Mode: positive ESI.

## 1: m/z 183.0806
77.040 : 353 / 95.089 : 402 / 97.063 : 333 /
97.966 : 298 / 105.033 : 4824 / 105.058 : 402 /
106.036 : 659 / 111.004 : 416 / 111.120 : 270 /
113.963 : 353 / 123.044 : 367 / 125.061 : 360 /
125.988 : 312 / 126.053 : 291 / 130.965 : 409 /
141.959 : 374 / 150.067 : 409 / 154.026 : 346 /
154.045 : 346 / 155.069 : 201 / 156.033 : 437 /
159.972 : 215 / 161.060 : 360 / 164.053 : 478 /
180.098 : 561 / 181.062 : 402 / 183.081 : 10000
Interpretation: Tentatively Benzophenone, O=C(c1ccccc1)c1ccccc1 (C13H10O, [M+H]+). RT 5.2 min.
Structure candidates for C13H10O [M+H]+, most likely first: Benzophenone, O=C(c1ccccc1)c1ccccc1 0.62; 2-cyclopenta-2,4-dien-1-ylidene-1-phenylethanone, O=C(C=C1C=CC=C1)c1ccccc1 0.04; none of these 0.34
Peak formulas, by exact mass: m/z 183.081 C13H11O+ (precursor); m/z 105.033 C7H5O+ (loss of C6H6); m/z 77.040 C6H5+

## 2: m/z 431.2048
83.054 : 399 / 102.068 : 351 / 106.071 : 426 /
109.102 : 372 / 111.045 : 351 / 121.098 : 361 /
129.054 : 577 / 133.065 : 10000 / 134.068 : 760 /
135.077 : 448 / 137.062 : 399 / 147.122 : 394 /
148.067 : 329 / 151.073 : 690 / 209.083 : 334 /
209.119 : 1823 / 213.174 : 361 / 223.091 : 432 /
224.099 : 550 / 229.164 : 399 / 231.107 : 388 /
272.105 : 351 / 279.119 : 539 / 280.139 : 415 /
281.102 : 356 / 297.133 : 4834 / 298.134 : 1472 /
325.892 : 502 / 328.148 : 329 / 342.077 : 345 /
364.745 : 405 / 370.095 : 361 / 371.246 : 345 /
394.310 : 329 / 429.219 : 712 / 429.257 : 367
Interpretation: Ion formula probably C24H31O7+. A better scan would help confirm this. RT 5.1 min.
Peak formulas, by exact mass: m/z 297.133 C15H21O6+; m/z 209.119 C12H17O3+; m/z 133.065 C9H9O+; m/z 129.054 C6H9O3+

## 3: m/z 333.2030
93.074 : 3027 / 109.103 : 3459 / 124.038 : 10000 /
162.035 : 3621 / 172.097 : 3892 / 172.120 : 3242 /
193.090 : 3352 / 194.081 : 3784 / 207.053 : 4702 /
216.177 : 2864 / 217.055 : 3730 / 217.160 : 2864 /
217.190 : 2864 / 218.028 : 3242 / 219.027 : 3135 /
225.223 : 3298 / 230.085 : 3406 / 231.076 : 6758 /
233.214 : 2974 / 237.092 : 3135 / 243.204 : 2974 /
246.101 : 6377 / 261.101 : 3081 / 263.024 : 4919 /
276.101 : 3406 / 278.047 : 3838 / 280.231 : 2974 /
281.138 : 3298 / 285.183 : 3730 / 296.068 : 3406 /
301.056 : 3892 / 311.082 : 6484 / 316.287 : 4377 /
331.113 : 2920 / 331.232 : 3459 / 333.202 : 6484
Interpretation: Composition C18H30NaO4+; not identified further. This ion alone may not settle the call. Some main peaks are unassigned, so the spectrum may be mixed. RT 5.1 min.

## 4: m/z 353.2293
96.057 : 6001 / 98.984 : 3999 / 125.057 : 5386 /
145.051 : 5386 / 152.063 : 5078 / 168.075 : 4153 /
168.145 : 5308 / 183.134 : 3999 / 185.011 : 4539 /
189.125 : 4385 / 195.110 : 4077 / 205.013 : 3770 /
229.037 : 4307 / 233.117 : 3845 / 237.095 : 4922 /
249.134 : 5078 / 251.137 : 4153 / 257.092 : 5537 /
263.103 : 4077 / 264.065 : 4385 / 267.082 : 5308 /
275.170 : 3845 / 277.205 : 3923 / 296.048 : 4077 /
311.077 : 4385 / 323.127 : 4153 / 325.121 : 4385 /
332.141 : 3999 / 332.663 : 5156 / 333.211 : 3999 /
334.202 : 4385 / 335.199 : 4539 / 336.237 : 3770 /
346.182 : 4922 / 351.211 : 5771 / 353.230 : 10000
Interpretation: Ion formula probably C18H34NaO5+. This ion alone may not settle the call. Some main peaks are unassigned, so the spectrum may be mixed. RT 5.1 min.

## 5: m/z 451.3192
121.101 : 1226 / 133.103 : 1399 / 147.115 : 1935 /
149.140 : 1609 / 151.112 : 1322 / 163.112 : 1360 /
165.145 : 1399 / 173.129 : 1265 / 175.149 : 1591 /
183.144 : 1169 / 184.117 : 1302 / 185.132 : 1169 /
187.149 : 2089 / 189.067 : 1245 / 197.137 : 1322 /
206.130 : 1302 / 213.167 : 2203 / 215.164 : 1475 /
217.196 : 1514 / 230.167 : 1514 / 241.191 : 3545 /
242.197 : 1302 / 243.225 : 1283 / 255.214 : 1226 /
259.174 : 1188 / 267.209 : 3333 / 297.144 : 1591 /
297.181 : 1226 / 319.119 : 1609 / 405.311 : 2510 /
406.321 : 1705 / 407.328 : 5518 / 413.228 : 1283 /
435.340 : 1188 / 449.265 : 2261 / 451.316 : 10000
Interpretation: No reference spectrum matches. Formula: undetermined. Losses from the precursor: CO2 to 407.328, CH2O2 to 405.311. By mass alone: 163.112 C11H15O+, 151.112 C10H15O+, 149.140 C5H17N4O+, 121.101 C9H13+. RT 5.2 min.

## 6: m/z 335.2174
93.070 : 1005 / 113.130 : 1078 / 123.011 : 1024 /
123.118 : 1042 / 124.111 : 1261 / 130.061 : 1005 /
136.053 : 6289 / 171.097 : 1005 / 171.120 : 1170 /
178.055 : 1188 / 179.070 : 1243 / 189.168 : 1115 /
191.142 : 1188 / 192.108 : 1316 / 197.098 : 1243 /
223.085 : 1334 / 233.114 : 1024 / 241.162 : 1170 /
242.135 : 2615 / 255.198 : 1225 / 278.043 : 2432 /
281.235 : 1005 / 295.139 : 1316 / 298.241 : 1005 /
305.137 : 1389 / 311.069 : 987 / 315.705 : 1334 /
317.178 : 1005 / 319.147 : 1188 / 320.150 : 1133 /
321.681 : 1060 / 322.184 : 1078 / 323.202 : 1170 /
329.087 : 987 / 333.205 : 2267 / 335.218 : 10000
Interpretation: Ion formula probably C18H32NaO4+. A better scan would help confirm this. Some main peaks are unassigned, so the spectrum may be mixed. RT 5.2 min.

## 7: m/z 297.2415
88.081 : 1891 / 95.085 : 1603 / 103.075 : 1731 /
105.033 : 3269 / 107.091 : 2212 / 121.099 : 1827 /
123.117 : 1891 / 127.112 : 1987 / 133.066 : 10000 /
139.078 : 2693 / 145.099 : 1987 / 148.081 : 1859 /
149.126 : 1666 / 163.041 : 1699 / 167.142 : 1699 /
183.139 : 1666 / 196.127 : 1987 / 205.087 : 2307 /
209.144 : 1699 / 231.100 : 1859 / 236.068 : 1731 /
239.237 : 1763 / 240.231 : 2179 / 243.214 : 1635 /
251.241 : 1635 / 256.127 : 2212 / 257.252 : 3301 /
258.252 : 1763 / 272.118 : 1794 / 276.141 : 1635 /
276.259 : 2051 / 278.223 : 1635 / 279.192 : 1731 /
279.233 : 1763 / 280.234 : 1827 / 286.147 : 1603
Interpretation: Ion formula probably C18H33O3+. Some main peaks are unassigned, so the spectrum may be mixed. RT 5.1 min.

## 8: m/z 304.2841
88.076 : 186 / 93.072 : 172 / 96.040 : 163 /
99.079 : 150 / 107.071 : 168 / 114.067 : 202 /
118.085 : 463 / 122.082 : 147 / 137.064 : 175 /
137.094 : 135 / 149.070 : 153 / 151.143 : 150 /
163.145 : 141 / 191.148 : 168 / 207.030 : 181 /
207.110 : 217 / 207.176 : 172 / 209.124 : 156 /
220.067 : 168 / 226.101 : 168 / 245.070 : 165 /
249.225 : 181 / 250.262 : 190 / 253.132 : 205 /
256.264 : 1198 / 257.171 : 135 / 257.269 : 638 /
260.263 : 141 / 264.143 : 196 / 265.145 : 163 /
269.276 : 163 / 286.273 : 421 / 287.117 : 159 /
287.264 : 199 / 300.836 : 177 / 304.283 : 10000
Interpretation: Ion formula probably C17H38NO3+. RT 5.2 min.

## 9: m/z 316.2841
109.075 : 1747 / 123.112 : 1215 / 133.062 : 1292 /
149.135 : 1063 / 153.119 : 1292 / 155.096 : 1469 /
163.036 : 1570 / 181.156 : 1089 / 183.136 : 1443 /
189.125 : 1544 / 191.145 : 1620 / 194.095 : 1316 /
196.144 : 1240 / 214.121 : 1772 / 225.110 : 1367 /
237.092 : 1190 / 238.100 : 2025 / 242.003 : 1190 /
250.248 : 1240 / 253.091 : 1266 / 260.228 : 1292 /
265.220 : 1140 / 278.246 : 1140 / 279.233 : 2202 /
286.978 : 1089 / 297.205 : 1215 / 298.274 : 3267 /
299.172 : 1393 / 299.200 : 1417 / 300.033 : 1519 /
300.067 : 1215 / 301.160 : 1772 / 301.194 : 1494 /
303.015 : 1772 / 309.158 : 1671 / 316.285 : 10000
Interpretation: Ion formula probably C18H38NO3+. Some main peaks are unassigned, so the spectrum may be mixed. RT 5.1 min.

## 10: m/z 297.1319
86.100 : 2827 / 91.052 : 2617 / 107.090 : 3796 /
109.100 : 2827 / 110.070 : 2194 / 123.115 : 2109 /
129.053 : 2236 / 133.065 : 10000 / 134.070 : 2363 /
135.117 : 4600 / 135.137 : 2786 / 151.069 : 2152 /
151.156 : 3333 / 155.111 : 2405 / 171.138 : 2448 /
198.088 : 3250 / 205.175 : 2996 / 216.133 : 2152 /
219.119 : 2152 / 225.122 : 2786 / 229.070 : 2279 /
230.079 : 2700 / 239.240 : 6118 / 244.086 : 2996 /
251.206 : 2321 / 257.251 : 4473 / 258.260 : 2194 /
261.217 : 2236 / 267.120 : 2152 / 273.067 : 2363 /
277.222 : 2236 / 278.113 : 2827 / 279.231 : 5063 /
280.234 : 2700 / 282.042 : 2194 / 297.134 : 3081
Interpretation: Ion formula probably C13H22NaO6+. The call may need more than this one scan. Some main peaks are unassigned, so the spectrum may be mixed. RT 5.2 min.

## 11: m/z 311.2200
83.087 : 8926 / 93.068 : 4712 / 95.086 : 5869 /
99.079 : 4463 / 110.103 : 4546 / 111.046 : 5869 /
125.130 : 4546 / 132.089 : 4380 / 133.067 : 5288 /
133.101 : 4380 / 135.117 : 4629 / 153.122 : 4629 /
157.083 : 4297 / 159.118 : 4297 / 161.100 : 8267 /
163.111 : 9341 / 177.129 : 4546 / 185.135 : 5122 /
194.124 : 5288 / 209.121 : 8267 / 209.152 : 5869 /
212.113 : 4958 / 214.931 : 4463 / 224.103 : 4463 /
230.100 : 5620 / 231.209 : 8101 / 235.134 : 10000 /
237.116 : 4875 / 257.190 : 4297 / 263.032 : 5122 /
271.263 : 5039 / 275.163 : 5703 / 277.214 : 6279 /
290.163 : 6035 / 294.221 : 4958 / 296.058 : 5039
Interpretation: Ion formula probably C18H31O4+. A better scan would help confirm this. Some main peaks are unassigned, so the spectrum may be mixed. RT 5.2 min.

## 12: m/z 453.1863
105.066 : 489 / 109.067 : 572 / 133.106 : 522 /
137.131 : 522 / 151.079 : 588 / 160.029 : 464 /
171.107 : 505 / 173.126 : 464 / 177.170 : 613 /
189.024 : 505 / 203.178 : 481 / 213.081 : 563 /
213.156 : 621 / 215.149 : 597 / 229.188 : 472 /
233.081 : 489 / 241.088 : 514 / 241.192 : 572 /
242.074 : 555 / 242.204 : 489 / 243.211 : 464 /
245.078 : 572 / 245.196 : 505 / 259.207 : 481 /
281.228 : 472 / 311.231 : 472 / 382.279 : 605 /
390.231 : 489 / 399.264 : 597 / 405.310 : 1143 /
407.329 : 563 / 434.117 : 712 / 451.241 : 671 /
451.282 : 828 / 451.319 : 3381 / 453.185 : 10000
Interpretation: Ion formula probably C24H30NaO7+. This ion alone may not settle the call. RT 5.1 min.

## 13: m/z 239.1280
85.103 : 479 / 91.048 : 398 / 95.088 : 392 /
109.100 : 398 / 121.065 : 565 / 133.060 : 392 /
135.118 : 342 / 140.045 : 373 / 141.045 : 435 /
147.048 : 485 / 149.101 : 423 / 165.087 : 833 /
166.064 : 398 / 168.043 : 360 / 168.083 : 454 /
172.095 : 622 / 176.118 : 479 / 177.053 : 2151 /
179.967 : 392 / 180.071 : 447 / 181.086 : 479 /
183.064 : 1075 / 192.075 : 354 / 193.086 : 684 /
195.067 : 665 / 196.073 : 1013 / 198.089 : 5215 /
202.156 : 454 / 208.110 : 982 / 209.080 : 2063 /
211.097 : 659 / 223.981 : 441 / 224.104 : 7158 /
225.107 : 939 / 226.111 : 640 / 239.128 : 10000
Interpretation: Tentatively Allyltetramethoxybenzene, C=CCc1cc(OC)c(OC)c(OC)c1OC (C13H18O4, [M+H]+). RT 5.2 min.
Structure candidates for C13H18O4 [M+H]+, most likely first: Allyltetramethoxybenzene, C=CCc1cc(OC)c(OC)c(OC)c1OC 0.63; none of these 0.37
Peak formulas, by exact mass: m/z 239.128 C13H19O4+ (precursor); m/z 224.104 C12H16O4+•; m/z 211.097 C11H15O4+ (loss of C2H4); m/z 209.080 C11H13O4+ (loss of C2H6); m/z 208.110 C12H16O3+•; m/z 198.089 C10H14O4+•; m/z 196.073 C10H12O4+•; m/z 193.086 C11H13O3+ (loss of C2H6O); m/z 183.064 C9H11O4+ (loss of C4H8); m/z 181.086 C10H13O3+ (loss of C3H6O); m/z 121.065 C8H9O+; m/z 109.100 C8H13+

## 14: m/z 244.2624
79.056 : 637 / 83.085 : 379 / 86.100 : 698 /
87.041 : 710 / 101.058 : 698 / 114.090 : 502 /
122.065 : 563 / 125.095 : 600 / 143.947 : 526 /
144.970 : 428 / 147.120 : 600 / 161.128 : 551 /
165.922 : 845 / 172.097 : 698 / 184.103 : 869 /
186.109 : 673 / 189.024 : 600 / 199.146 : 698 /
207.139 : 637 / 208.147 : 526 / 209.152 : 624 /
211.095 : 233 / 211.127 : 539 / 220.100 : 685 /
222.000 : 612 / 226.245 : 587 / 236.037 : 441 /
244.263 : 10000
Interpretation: Ion formula probably C15H34NO+. A better scan would help confirm this. RT 5.1 min.

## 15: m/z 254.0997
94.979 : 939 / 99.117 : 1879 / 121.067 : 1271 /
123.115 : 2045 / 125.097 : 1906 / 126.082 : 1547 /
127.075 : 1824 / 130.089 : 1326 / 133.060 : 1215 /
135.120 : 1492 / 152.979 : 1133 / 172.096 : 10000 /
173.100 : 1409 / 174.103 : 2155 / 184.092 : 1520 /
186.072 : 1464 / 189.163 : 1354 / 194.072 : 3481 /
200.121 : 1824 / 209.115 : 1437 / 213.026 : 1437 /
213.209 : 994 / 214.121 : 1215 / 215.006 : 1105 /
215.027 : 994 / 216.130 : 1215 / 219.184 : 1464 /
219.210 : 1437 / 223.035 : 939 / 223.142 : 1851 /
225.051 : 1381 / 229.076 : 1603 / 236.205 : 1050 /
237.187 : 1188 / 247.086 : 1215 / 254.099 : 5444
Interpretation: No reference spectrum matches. Formula: undetermined. By mass alone: 125.097 C8H13O+, 99.117 C7H15+. RT 5.2 min.

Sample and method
Organism or sample type: Homo sapiens
Mass spectrometer: maXis
Preparation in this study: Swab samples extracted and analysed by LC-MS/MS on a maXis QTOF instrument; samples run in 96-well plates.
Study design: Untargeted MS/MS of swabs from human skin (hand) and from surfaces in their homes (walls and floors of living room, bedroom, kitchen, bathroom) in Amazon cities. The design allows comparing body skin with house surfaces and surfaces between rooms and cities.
Run details: material: skin of right hand
Dataset: Amazon skin and environmental samples
Tags: Amazon, skin, environment
Accession: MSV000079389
